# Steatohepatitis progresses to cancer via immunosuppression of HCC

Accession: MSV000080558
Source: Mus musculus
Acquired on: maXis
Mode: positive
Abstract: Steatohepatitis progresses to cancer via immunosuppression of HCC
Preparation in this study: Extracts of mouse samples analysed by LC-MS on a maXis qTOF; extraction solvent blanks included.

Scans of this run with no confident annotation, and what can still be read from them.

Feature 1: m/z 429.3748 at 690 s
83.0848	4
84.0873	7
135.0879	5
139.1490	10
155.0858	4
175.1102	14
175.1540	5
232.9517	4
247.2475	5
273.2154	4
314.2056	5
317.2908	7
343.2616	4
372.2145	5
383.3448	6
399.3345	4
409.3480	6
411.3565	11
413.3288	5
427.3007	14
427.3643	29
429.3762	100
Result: Fragments with one fitting formula: 155.0858 C12H11+, 83.0848 C6H11+.

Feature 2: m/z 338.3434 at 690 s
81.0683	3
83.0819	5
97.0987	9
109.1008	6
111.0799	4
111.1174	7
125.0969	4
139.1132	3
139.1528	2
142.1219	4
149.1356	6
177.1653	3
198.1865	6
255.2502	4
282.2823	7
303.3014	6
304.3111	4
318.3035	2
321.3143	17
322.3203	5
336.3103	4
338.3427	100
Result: A weak lead: FA 22:1 amide, C22H43NO, [M+H]+.

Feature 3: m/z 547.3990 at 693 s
119.0855	7	C9H11+
121.1013	3	C9H13+
133.0978	4
135.1163	5	C10H15+
137.0609	3
142.0806	3
145.1009	5	C11H13+
171.1174	8	C13H15+
175.1488	3	C13H19+
187.1461	5
197.1333	6	C15H17+
201.1628	5	C15H21+
213.1620	3
227.1778	3
285.2263	3
345.2664	5
404.3305	3
421.3286	62	C24H46NaO4+
422.3334	16
433.2088	4
545.4208	6
547.3976	100	precursor
Result: Ion formula probably C31H56NaO6+. (p = 0.60).
Ranked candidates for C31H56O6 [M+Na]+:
CCCCC(C)C1CCC2C3C(OCCO)CC4CC(OCCO)CCC4(C)C3CC(OCCO)C12C 0.10
something else 0.90
